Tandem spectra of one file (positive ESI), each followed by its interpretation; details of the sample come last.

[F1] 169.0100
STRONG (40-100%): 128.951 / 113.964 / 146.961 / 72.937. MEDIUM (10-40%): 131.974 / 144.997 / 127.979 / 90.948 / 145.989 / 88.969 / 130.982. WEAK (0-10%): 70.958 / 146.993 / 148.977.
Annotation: Reads as inorganic or metal-containing ion. (p = 0.80). tR 18 s.

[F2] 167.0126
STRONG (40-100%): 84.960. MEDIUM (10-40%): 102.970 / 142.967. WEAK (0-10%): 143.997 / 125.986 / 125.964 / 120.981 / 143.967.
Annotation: Reads as inorganic or metal-containing ion. (p = 0.80). tR 28 s.

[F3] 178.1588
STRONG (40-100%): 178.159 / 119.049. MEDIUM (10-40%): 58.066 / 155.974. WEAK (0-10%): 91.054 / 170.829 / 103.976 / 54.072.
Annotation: Tentative composition C12H20N+. tR 148 s.

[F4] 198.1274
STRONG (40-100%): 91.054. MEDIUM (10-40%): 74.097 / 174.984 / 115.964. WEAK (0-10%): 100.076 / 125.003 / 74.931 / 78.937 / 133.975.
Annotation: The ion is C14H16N+. A better scan would help confirm this. (p = 0.98). tR 170 s.
Peak assignments: 91.054 C7H7+ (loss of C7H9N)

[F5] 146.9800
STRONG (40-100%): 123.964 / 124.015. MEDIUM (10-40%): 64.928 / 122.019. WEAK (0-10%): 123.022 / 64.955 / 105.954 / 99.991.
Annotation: Reads as inorganic or metal-containing ion. A better scan would help confirm this. (p = 0.78). tR 239 s.

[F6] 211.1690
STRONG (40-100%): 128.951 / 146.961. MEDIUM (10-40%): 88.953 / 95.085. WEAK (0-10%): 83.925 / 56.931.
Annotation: Tentative composition C13H23O2+. This ion alone may not settle the call. Some main peaks are unassigned, so the spectrum may be mixed. tR 284 s.

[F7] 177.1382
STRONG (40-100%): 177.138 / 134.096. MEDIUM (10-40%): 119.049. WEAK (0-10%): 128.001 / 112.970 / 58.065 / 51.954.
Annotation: Ion C11H17N2+, likely [M+H]+ of C11H16N2; structure open. (p = 0.71). tR 294 s.
Peak assignments: 58.065 C3H8N+ (loss of C8H9N) | 134.096 C9H12N+ (loss of C2H5N) | 177.138 C11H17N2+ (precursor)
Ranked candidates for C11H16N2 [M+H]+: 1-methyl-3-phenylpiperazine, CN1CCNC(c2ccccc2)C1, p=15% | 1-(3-Methylphenyl)piperazine, Cc1cccc(N2CCNCC2)c1, p=10% | 1-(4-methylphenyl)piperazine, Cc1ccc(N2CCNCC2)cc1, p=3% | not listed, p=72%

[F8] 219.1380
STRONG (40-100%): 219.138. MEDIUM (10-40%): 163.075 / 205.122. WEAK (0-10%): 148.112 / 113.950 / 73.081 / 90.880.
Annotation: Tentative composition C14H19O2+. (p = 0.68). tR 299 s.
Peak assignments: 163.075 C10H11O2+ (loss of C4H8) | 205.122 C13H17O2+ (loss of CH2) | 219.138 C14H19O2+ (precursor)

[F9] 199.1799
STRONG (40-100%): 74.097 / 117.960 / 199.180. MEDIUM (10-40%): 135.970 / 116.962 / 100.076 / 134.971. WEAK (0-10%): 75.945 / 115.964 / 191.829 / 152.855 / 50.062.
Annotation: Ion C11H23N2O+, likely [M+H]+ of C11H22N2O; structure open. tR 303 s.

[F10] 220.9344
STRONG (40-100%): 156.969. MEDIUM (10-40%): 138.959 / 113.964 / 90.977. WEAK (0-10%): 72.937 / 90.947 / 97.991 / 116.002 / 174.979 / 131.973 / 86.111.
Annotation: Reads as inorganic or metal-containing ion. (p = 0.80). tR 313 s.

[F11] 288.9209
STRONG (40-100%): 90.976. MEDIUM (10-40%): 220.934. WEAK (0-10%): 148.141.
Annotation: Reads as inorganic or metal-containing ion. A better scan would help confirm this. (p = 0.76). tR 325 s.

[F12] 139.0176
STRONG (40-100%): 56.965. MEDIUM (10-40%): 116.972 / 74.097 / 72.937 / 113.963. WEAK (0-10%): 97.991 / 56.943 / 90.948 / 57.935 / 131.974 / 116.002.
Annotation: Reads as inorganic or metal-containing ion. (p = 0.80). tR 333 s.

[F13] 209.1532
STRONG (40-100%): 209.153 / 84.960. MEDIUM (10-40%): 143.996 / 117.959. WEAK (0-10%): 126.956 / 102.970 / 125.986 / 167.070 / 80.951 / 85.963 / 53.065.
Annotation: Tentative composition C13H21O2+. This spectrum alone may not be enough to confirm it. tR 339 s.

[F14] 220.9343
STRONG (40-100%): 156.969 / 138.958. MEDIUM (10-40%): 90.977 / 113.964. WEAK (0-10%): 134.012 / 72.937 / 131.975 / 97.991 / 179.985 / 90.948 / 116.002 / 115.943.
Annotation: Reads as inorganic or metal-containing ion. (p = 0.80). tR 342 s.

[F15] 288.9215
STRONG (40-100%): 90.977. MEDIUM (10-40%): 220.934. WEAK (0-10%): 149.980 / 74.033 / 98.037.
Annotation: Reads as inorganic or metal-containing ion. (p = 0.65). tR 450 s.

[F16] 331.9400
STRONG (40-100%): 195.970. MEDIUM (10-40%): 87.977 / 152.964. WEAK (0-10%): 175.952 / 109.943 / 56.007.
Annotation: Reads as inorganic or metal-containing ion. (p = 0.80). tR 510 s.

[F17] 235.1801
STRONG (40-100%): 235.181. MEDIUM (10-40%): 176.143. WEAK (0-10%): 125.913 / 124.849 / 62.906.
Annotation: Ion C14H23N2O+, likely [M+H]+ of C14H22N2O; structure open. tR 533 s.

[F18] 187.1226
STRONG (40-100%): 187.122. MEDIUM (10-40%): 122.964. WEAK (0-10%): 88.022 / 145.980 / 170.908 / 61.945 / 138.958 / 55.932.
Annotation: Tentative composition C12H15N2+. This ion alone may not settle the call. tR 539 s.

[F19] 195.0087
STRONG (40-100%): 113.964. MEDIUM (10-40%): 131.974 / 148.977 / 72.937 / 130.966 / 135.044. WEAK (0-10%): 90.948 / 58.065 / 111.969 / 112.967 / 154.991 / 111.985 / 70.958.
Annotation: Reads as inorganic or metal-containing ion. (p = 0.80). tR 540 s.

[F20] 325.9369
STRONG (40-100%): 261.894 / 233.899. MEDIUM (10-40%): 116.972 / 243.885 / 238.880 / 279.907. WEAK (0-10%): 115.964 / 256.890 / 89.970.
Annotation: Reads as inorganic or metal-containing ion. (p = 0.80). tR 575 s.

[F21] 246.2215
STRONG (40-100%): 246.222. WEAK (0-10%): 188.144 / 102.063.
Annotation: The ion is C17H28N+. A better scan would help confirm this. tR 582 s.

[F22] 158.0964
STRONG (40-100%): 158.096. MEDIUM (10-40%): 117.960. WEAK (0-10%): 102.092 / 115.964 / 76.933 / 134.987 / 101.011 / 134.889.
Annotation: Reads as inorganic or metal-containing ion. A better scan would help confirm this. (p = 0.78). tR 589 s.

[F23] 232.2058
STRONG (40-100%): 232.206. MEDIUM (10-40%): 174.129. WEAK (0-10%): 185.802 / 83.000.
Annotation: Ion C16H26N+, likely [M+H]+ of C16H25N; structure open. A better scan would help confirm this. (p = 0.80). tR 647 s.
Peak assignments: 174.129 C12H16N+ (loss of C4H10) | 232.206 C16H26N+ (precursor)

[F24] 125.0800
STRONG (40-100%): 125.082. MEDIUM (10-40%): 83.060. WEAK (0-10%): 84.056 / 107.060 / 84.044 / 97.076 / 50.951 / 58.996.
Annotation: Unassigned. tR 692 s.

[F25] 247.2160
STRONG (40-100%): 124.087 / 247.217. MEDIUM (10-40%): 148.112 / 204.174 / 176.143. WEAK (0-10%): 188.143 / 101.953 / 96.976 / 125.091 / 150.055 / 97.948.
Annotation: No confident match or formula. tR 706 s.

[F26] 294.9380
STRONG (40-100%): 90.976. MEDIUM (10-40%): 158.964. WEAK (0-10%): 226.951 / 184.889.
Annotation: Reads as inorganic or metal-containing ion. (p = 0.80). tR 707 s.

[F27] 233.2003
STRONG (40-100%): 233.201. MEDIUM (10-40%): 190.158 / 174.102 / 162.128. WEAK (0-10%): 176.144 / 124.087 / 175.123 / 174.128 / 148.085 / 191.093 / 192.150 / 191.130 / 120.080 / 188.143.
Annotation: Ion C15H25N2+, likely [M+H]+ of C15H24N2; structure open. A better scan would help confirm this. (p = 0.79). tR 707 s.
Peak assignments: 120.080 C8H10N+ (loss of C7H15N) | 162.128 C11H16N+ (loss of C4H9N) | 174.128 C12H16N+ (loss of C3H9N) | 175.123 C11H15N2+ (loss of C4H10) | 176.144 C12H18N+ (loss of C3H7N) | 188.143 C13H18N+ (loss of C2H7N) | 190.158 C13H20N+ (loss of C2H5N) | 233.201 C15H25N2+ (precursor)

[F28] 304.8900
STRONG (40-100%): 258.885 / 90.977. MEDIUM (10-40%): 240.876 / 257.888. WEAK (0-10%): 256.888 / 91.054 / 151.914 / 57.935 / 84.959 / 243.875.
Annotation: Reads as inorganic or metal-containing ion. (p = 0.80). tR 715 s.

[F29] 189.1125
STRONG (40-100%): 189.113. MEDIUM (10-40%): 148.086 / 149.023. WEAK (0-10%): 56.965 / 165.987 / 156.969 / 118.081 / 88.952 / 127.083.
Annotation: Tentative composition C10H13N4+. A better scan would help confirm this. tR 718 s.

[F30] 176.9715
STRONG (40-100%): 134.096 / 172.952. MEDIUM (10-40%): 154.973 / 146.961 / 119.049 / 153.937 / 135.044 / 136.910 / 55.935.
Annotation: Reads as inorganic or metal-containing ion. (p = 0.80). tR 725 s.

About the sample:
Acquired on: Q Exactive
Study design: Rat cecum samples from a genome-wide mapping study of host gene and gut microbiome interaction, with effects on behavior, microbiome and metabolome. Samples were run in plates with wash, blank and standard-mix injections between them.
Run type: blank
Method: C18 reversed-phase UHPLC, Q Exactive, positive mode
Data set: SEED - Rat Cecum
MassIVE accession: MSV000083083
